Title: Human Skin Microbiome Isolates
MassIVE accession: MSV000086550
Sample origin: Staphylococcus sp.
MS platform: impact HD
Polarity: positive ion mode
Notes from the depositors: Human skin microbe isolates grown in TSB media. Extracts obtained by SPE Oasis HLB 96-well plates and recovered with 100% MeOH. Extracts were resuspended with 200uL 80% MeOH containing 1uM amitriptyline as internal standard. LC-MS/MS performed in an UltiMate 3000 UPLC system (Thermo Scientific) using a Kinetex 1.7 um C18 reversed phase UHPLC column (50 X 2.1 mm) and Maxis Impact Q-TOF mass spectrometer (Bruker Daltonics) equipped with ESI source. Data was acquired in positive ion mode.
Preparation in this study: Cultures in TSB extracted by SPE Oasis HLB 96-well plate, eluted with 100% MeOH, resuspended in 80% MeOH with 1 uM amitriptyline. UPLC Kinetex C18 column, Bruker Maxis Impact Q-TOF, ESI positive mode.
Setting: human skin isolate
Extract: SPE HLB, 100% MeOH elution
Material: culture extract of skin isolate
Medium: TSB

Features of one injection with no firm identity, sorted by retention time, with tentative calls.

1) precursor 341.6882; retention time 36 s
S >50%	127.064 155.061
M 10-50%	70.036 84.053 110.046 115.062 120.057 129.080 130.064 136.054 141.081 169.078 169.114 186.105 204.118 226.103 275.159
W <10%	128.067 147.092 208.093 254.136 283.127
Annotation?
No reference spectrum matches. Formula: undetermined.

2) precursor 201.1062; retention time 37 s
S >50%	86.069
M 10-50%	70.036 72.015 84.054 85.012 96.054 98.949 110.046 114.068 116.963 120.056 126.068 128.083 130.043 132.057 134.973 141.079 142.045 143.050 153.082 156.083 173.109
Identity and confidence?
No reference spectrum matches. Formula: undetermined. Neutral losses: CH3NO to 156.083.

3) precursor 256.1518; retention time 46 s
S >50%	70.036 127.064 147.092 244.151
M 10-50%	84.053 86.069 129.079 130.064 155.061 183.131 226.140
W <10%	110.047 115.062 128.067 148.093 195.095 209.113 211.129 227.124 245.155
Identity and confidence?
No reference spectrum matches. Formula: undetermined. Neutral losses: CH2O to 226.140. Small ions: 147.092 C9H11N2+.

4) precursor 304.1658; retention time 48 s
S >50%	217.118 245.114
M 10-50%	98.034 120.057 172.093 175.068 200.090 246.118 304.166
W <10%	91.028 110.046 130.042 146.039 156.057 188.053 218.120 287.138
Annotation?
Likely magnesium adduct ion: MgC14H29O3Cl+.

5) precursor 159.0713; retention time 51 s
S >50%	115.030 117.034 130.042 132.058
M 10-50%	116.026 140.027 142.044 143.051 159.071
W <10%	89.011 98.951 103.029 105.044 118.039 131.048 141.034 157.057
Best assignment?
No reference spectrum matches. Formula: undetermined. Neutral losses: NH3 to 142.044.

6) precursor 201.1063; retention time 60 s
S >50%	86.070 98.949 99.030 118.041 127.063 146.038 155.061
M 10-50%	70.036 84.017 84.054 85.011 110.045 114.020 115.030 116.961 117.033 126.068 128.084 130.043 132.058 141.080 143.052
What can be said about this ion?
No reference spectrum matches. Formula: undetermined.

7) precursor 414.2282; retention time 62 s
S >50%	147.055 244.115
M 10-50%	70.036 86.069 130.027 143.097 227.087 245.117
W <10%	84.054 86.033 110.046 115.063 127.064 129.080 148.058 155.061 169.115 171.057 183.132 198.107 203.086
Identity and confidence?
Likely magnesium adduct ion: MgC18H36N3O4S+.

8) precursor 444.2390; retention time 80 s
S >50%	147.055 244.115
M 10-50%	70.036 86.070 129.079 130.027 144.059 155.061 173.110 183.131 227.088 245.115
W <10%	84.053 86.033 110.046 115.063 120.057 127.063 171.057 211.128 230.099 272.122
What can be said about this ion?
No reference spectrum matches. Formula: undetermined. Small ions: 155.061 C10H7N2+.
